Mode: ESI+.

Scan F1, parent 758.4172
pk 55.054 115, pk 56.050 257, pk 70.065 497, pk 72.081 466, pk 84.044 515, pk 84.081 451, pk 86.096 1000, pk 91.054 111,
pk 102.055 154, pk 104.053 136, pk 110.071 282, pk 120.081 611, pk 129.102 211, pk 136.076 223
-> By mass alone: 136.076 C8H10NO+, 129.102 C6H13N2O+, 120.081 C8H10N+, 110.071 C5H8N3+, 102.055 C4H8NO2+, 91.054 C7H7+, 86.096 C5H12N+, 84.081 C5H10N+, 84.044 C4H6NO+, 72.081 C4H10N+, 70.065 C4H8N+, 56.050 C3H6N+, 55.054 C4H7+. Commonly read as 136.076 (tyrosine immonium), 120.081 (phenylalanine immonium), 110.071 (histidine immonium), though other structures fit. Retention time: 318 s.

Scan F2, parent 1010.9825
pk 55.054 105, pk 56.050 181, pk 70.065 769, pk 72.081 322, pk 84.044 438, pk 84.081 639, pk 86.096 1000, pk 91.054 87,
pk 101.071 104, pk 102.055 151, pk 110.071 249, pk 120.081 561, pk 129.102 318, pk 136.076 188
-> By mass alone: 136.076 C8H10NO+, 129.102 C6H13N2O+, 120.081 C8H10N+, 110.071 C5H8N3+, 102.055 C4H8NO2+, 101.071 C4H9N2O+, 91.054 C7H7+, 86.096 C5H12N+, 84.081 C5H10N+, 84.044 C4H6NO+, 72.081 C4H10N+, 70.065 C4H8N+, 56.050 C3H6N+, 55.054 C4H7+. Commonly read as 136.076 (tyrosine immonium), 120.081 (phenylalanine immonium), 110.071 (histidine immonium), though other structures fit. Retention time: 320 s.

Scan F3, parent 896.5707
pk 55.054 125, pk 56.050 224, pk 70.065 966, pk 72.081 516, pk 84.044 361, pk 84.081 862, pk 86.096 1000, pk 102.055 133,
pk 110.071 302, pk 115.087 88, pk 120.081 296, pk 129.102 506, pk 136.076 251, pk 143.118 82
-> By mass alone: 143.118 C7H15N2O+, 136.076 C8H10NO+, 129.102 C6H13N2O+, 120.081 C8H10N+, 115.087 C5H11N2O+, 110.071 C5H8N3+, 102.055 C4H8NO2+, 86.096 C5H12N+, 84.081 C5H10N+, 84.044 C4H6NO+, 72.081 C4H10N+, 70.065 C4H8N+, 56.050 C3H6N+, 55.054 C4H7+. Commonly read as 136.076 (tyrosine immonium), 120.081 (phenylalanine immonium), 110.071 (histidine immonium), though other structures fit. Retention time: 313 s.

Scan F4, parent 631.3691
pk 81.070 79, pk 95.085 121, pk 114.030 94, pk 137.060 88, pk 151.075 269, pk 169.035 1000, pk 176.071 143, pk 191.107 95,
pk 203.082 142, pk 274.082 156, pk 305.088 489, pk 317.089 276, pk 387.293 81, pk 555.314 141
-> By mass alone: 137.060 C8H9O2+, 95.085 C7H11+, 81.070 C6H9+. Retention time: 387 s.

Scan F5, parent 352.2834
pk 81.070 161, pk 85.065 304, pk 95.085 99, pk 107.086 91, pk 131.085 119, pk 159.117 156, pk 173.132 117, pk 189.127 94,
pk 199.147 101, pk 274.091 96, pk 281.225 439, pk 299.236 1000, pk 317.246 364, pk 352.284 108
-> Likely formula C21H34O3 ([M+NH4]+, ion C21H38NO3+). Likely class: Steroids and steroid derivatives. Retention time: 395 s.
Peaks: 81.070 C6H9+ | 85.065 C5H9O+ | 95.085 C7H11+ | 107.086 C8H11+ | 131.085 C10H11+ | 159.117 C12H15+ loss of C9H23NO3 | 173.132 C13H17+ loss of C8H21NO3 | 189.127 C13H17O+ loss of C8H21NO2 | 299.236 C21H31O+ loss of 2 H2O + NH3 | 317.246 C21H33O2+ loss of H2O + NH3 | 352.284 C21H38NO3+ (precursor)
Structure candidates for C21H34O3 [M+NH4]+, most likely first: 5alpha-pregnan-3alpha,11beta-diol-20-one, CC(=O)C1CCC2C3CCC4CC(O)CCC4(C)C3C(O)CC12C, p=14% | CC(=O)C1CCC2C3CC(O)C4CC(O)CCC4(C)C3CCC12C, p=10% | 3alpha,12alpha-Dihydroxy-5beta-pregnan-20-one, CC(=O)C1CCC2C3CCC4CC(O)CCC4(C)C3CC(O)C12C, p=4% | CC(=O)C1(O)CCC2C3CCC4CC(O)CCC4(C)C3CCC21C, p=4% | none of these, p=68%

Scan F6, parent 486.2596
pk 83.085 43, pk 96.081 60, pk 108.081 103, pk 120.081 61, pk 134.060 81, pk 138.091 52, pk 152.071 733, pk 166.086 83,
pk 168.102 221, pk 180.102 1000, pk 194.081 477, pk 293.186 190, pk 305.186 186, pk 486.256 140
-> Likely formula C26H35N3O6 ([M+H]+, ion C26H36N3O6+). Retention time: 315 s.
Peaks: 83.085 C6H11+ | 96.081 C6H10N+ | 108.081 C7H10N+ | 120.081 C8H10N+ | 134.060 C8H8NO+ | 138.091 C8H12NO+ | 152.071 C8H10NO2+ | 166.086 C9H12NO2+ | 168.102 C9H14NO2+ | 180.102 C10H14NO2+ | 194.081 C10H12NO3+ | 293.186 C16H25N2O3+ loss of C10H11NO3 | 305.186 C17H25N2O3+ loss of C9H11NO3 | 486.256 C26H36N3O6+ (precursor)
Structure candidates for C26H35N3O6 [M+H]+, most likely first: CCC1C(=O)NC(Cc2[nH]c(Cc3[nH]c(C=O)c(C)c3CCC(=O)O)c(CCC(=O)O)c2C)C1C (in silico), p=12% | none of these, p=88%

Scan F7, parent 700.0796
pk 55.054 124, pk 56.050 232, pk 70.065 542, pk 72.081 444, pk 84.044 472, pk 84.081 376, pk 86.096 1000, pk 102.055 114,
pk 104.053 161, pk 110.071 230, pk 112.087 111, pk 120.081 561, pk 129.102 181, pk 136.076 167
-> By mass alone: 136.076 C8H10NO+, 129.102 C6H13N2O+, 120.081 C8H10N+, 112.087 C5H10N3+, 110.071 C5H8N3+, 102.055 C4H8NO2+, 86.096 C5H12N+, 84.081 C5H10N+, 84.044 C4H6NO+, 72.081 C4H10N+, 70.065 C4H8N+, 56.050 C3H6N+, 55.054 C4H7+. Commonly read as 136.076 (tyrosine immonium), 120.081 (phenylalanine immonium), 110.071 (histidine immonium), though other structures fit. Tentative formulas, best first: C19H30N3O21S2+, score 0.13. Retention time: 313 s.

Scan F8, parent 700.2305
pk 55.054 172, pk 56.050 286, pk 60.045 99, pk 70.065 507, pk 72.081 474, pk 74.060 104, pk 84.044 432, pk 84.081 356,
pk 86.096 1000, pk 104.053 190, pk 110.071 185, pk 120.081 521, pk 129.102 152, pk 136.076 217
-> By mass alone: 136.076 C8H10NO+, 129.102 C6H13N2O+, 120.081 C8H10N+, 110.071 C5H8N3+, 86.096 C5H12N+, 84.081 C5H10N+, 84.044 C4H6NO+, 74.060 C3H8NO+, 72.081 C4H10N+, 70.065 C4H8N+, 60.045 C2H6NO+, 56.050 C3H6N+, 55.054 C4H7+. Commonly read as 136.076 (tyrosine immonium), 120.081 (phenylalanine immonium), 110.071 (histidine immonium), though other structures fit. Retention time: 324 s.

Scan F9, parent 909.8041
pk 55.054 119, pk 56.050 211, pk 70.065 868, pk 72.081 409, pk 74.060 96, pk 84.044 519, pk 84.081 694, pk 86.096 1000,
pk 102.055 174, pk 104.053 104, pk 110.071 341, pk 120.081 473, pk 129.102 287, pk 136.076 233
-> By mass alone: 136.076 C8H10NO+, 129.102 C6H13N2O+, 120.081 C8H10N+, 110.071 C5H8N3+, 102.055 C4H8NO2+, 86.096 C5H12N+, 84.081 C5H10N+, 84.044 C4H6NO+, 74.060 C3H8NO+, 72.081 C4H10N+, 70.065 C4H8N+, 56.050 C3H6N+, 55.054 C4H7+. Commonly read as 136.076 (tyrosine immonium), 120.081 (phenylalanine immonium), 110.071 (histidine immonium), though other structures fit. Retention time: 317 s.

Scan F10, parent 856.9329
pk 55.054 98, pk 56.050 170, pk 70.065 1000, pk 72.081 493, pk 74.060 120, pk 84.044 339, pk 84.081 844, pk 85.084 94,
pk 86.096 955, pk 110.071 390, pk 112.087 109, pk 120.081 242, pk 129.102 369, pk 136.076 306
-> By mass alone: 136.076 C8H10NO+, 129.102 C6H13N2O+, 120.081 C8H10N+, 112.087 C5H10N3+, 110.071 C5H8N3+, 86.096 C5H12N+, 84.081 C5H10N+, 84.044 C4H6NO+, 74.060 C3H8NO+, 72.081 C4H10N+, 70.065 C4H8N+, 56.050 C3H6N+, 55.054 C4H7+. Commonly read as 136.076 (tyrosine immonium), 120.081 (phenylalanine immonium), 110.071 (histidine immonium), though other structures fit. Retention time: 323 s.

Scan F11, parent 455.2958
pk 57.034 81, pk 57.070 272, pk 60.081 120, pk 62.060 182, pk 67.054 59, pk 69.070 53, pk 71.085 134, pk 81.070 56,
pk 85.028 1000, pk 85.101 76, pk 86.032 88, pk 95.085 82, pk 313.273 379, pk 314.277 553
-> Probably LPE 16:0, C21H44NO7P, as [M+H]+. What was isolated is the M+1 isotope of that ion. Retention time: 449 s.

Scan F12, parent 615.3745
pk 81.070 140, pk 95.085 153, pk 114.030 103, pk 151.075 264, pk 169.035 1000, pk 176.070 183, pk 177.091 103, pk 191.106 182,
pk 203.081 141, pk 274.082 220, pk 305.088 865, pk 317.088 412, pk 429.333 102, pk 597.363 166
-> Losses from the precursor: H2O to 597.363. Tentative formulas, best first: C33H51N4O7+, score 0.69. Top candidate: [M+H]+ of C33H50N4O7. Assuming C33H51N4O7+: assigned ions: 597.363 C33H49N4O6+, 429.333 C23H45N2O5+, 317.088 C14H13N4O5+, 305.088 C13H13N4O5+, 274.082 C13H12N3O4+, 203.081 C11H11N2O2+, 191.106 C12H15O2+, 177.091 C11H13O2+, 176.070 C10H10NO2+, 169.035 C5H5N4O3+, 151.075 C9H11O2+, 114.030 C3H4N3O2+, 95.085 C7H11+, 81.070 C6H9+. Retention time: 412 s.

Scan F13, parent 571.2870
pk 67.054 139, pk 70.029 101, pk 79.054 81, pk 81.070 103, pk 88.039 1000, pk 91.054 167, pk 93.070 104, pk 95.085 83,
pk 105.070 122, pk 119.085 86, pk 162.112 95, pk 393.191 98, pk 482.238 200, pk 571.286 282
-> By mass alone: 162.112 C7H16NO3+, 119.085 C9H11+, 105.070 C8H9+, 95.085 C7H11+, 93.070 C7H9+, 91.054 C7H7+, 88.039 C3H6NO2+, 81.070 C6H9+, 79.054 C6H7+, 70.029 C3H4NO+, 67.054 C5H7+. Commonly read as 91.054 (benzyl or tropylium), though other structures fit. Tentative formulas, best first: C27H43N2O11+, score 0.23. Retention time: 375 s.

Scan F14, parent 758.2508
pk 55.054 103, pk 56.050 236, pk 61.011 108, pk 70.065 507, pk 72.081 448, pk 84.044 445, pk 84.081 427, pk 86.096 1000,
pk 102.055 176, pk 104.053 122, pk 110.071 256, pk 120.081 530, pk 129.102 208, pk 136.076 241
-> By mass alone: 136.076 C8H10NO+, 129.102 C6H13N2O+, 120.081 C8H10N+, 110.071 C5H8N3+, 102.055 C4H8NO2+, 86.096 C5H12N+, 84.081 C5H10N+, 84.044 C4H6NO+, 72.081 C4H10N+, 70.065 C4H8N+, 56.050 C3H6N+, 55.054 C4H7+. Commonly read as 136.076 (tyrosine immonium), 120.081 (phenylalanine immonium), 110.071 (histidine immonium), though other structures fit. Retention time: 314 s.

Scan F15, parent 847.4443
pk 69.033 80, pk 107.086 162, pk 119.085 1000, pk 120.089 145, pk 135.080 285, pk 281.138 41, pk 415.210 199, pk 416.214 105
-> By mass alone: 135.080 C9H11O+, 119.085 C9H11+, 107.086 C8H11+, 69.033 C4H5O+. Retention time: 396 s.

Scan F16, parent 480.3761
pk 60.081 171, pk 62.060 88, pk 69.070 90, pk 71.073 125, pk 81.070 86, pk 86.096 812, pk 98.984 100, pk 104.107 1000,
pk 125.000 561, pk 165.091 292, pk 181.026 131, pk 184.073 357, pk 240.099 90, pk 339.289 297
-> By mass alone: 104.107 C5H14NO+, 86.096 C5H12N+, 81.070 C6H9+, 69.070 C5H9+, 62.060 C2H8NO+, 60.081 C3H10N+. Commonly read as 104.107 (choline), though other structures fit. Retention time: 478 s.

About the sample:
Organism: Mus musculus
MS platform: Q Exactive
Project: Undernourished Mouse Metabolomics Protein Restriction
